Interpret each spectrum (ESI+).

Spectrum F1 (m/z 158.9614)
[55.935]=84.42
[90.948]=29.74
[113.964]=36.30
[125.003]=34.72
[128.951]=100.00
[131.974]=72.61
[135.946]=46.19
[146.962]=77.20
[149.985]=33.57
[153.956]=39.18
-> Likely inorganic or metal-containing ion. It comes off at 135 s.

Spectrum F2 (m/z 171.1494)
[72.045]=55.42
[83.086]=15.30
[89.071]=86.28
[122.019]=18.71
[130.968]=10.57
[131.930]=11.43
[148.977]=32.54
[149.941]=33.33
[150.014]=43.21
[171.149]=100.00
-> [M+H]+ of C9H18N2O; best candidate, uncertain: 3-Cyclohexyl-1,1-dimethylurea, CN(C)C(=O)NC1CCCCC1. It comes off at 136 s.
Structure candidates for C9H18N2O [M+H]+, most likely first: 52% 3-Cyclohexyl-1,1-dimethylurea, CN(C)C(=O)NC1CCCCC1; 48% none of these

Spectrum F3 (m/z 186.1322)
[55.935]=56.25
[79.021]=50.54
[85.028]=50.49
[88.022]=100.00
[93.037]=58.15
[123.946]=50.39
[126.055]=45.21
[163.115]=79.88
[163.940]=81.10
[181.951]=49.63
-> Ion formula probably C10H20NS+. Much of the strong signal is not assigned to this ion. It comes off at 138 s.

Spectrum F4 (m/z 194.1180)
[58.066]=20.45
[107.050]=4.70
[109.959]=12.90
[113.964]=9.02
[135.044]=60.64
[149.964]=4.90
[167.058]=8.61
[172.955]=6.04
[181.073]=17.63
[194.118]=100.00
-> Neutral losses: C3H9N to 135.044. C11H16NO2+; most likely C11H15NO2 as [M+H]+. No structure assigned. It comes off at 140 s.

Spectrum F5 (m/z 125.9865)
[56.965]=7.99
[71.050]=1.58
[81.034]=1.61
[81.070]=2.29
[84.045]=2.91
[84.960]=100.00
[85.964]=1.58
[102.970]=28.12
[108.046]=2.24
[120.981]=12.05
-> Probably not a sample metabolite as such: calcium adduct ion, CaC3H4NO2+. It comes off at 141 s.

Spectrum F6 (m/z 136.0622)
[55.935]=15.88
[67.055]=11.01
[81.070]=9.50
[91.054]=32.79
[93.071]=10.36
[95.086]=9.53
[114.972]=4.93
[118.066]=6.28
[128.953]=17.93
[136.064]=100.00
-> Ion formula probably C5H6N5+. A better scan would help confirm this. It comes off at 141 s.

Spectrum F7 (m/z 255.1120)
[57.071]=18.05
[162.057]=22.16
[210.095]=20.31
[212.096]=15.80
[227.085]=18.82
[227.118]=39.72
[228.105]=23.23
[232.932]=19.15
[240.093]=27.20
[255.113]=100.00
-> Neutral losses: CO to 227.118. Ion formula probably C15H15N2O2+. Possibly formed in the source. It comes off at 143 s.

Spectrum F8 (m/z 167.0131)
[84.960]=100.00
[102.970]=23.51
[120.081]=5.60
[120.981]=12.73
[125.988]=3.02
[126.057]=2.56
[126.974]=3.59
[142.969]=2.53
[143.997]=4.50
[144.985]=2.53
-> Likely inorganic or metal-containing ion. It comes off at 143 s.

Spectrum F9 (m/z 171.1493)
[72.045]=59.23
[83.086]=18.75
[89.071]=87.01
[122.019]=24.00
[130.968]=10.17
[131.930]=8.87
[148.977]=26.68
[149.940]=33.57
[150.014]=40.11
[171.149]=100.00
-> [M+H]+ of C9H18N2O; best candidate, uncertain: 3-Cyclohexyl-1,1-dimethylurea, CN(C)C(=O)NC1CCCCC1. It comes off at 147 s.
Structure candidates for C9H18N2O [M+H]+, most likely first: 61% 3-Cyclohexyl-1,1-dimethylurea, CN(C)C(=O)NC1CCCCC1; 39% none of these

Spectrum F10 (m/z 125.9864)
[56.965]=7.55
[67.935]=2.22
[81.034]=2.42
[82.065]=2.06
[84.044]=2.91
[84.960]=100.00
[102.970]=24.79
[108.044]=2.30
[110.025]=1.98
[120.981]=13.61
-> Probably not a sample metabolite as such: calcium adduct ion, CaC3H4NO2+. It comes off at 151 s.

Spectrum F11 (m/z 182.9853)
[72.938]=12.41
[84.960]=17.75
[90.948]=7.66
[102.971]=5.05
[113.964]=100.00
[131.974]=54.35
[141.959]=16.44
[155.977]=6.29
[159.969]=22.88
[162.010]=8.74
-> Likely inorganic or metal-containing ion. It comes off at 152 s.

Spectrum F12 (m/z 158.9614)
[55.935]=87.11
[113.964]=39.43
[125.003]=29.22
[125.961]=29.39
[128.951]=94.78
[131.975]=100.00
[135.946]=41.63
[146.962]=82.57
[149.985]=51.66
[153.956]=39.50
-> Likely inorganic or metal-containing ion. It comes off at 152 s.

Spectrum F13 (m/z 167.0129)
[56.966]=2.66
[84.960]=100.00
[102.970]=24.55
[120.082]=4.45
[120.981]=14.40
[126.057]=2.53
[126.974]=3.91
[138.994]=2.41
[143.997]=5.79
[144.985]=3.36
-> Likely inorganic or metal-containing ion. It comes off at 154 s.

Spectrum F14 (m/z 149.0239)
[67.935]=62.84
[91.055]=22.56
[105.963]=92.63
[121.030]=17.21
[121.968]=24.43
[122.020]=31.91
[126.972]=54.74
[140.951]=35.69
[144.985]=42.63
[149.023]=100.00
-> Likely inorganic or metal-containing ion. It comes off at 155 s.

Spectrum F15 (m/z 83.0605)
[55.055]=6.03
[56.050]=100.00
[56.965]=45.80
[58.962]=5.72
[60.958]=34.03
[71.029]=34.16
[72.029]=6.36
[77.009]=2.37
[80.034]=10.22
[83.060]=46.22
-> Neutral losses: HCN to 56.050. Composition C4H7N2+; not identified further. A better scan would help confirm this. It comes off at 155 s.

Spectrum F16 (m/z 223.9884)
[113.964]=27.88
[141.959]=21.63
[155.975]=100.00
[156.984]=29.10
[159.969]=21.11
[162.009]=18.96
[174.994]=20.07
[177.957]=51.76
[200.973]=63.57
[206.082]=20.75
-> Likely inorganic or metal-containing ion. It comes off at 155 s.

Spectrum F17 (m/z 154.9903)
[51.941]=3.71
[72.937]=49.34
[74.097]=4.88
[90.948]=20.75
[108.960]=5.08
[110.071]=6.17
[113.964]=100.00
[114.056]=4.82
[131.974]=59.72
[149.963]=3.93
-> Likely inorganic or metal-containing ion. It comes off at 156 s.

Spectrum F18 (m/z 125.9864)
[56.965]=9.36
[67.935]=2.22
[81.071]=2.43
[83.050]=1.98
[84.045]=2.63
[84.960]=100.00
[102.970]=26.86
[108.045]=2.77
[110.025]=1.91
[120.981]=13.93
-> Probably not a sample metabolite as such: calcium adduct ion, CaC3H4NO2+. It comes off at 161 s.

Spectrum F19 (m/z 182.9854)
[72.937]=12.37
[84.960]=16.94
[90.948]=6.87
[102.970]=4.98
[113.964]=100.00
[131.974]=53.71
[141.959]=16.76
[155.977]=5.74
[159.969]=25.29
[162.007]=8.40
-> Likely inorganic or metal-containing ion. It comes off at 162 s.

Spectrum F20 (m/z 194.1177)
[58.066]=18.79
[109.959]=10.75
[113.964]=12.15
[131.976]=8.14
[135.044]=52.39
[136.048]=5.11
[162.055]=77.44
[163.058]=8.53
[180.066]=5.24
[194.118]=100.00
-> Neutral losses: C3H9N to 135.044. Fragment formulas: 135.044 C8H7O2+, 58.066 C3H8N+. C11H16NO2+; most likely C11H15NO2 as [M+H]+. No structure assigned. It comes off at 162 s.

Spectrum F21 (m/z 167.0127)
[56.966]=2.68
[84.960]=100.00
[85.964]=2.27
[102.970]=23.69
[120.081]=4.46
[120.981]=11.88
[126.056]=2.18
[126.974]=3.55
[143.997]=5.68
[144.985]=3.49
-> Probably not a sample metabolite as such: calcium adduct ion, CaC5H7N2O2+. It comes off at 165 s.

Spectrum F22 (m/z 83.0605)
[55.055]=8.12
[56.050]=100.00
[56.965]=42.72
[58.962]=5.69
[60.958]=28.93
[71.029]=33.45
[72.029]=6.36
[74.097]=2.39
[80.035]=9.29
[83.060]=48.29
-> Neutral losses: HCN to 56.050. C4H7N2+; most likely C4H6N2 as [M+H]+. No structure assigned. It comes off at 165 s.

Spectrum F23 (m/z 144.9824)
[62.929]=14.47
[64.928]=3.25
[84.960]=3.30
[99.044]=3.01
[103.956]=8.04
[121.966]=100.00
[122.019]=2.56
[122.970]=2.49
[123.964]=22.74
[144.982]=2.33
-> Likely inorganic or metal-containing ion. It comes off at 165 s.

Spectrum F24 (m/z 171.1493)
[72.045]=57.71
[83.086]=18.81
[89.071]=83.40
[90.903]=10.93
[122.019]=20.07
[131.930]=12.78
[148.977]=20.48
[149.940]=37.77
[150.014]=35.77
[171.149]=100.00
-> [M+H]+ of C9H18N2O; best candidate, uncertain: 3-Cyclohexyl-1,1-dimethylurea, CN(C)C(=O)NC1CCCCC1. A better scan would help confirm this. It comes off at 167 s.
Structure candidates for C9H18N2O [M+H]+, most likely first: 58% 3-Cyclohexyl-1,1-dimethylurea, CN(C)C(=O)NC1CCCCC1; 42% none of these

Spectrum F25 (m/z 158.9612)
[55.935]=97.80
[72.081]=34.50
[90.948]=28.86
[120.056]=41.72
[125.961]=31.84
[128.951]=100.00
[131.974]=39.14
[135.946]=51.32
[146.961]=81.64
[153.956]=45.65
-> Likely inorganic or metal-containing ion. It comes off at 170 s.

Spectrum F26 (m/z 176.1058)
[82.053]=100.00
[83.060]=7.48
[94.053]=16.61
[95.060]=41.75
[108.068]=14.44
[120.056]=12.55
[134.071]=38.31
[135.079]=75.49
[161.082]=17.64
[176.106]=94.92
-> Not annotated. It comes off at 170 s.

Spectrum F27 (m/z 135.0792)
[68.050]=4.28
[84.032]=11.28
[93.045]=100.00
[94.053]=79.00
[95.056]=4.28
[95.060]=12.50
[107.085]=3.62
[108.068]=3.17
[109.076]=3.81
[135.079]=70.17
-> Fragments with one fitting formula: 95.060 C5H7N2+, 93.045 C5H5N2+. It comes off at 171 s.

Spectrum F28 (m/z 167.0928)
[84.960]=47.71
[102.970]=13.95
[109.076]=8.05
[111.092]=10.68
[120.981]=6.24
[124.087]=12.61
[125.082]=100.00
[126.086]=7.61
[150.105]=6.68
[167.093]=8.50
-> Neutral losses: C2H2O to 125.082, HNCO to 124.087. C7H11N4O+; most likely C7H10N4O as [M+H]+. No structure assigned. It comes off at 171 s.
Structure candidates for C7H10N4O [M+H]+, most likely first: 7% CC(=O)Nc1nnc(C)c(C)n1 (in silico); 4% CC(=O)Nc1nc(C)nc(C)n1 (in silico); 89% none of these

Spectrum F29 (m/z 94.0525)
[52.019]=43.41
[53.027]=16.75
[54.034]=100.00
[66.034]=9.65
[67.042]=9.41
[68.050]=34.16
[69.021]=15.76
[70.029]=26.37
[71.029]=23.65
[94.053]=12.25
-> Fragments with one fitting formula: 66.034 C4H4N+, 54.034 C3H4N+, 52.019 C3H2N+. It comes off at 172 s.

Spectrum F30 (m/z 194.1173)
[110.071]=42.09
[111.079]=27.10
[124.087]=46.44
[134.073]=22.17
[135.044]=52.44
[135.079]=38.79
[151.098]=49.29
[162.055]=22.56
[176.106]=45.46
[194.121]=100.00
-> Neutral losses: H2O to 176.106, C3H9N to 135.044. It comes off at 174 s.

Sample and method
Organism: Mus musculus
Mass spectrometer: Q-Exactive
Preparation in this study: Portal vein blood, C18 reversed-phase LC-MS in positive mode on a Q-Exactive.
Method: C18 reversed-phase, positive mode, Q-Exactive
Medium: high-fat diet
Treatment: air (control)
Latitude and longitude as deposited: 32.84 N, 117.26 W
Material: portal vein blood
Genotype: LDLR knockout
Time: 8 weeks
Data set: Mouse Blood Metabolites
Tags: Mouse, Blood
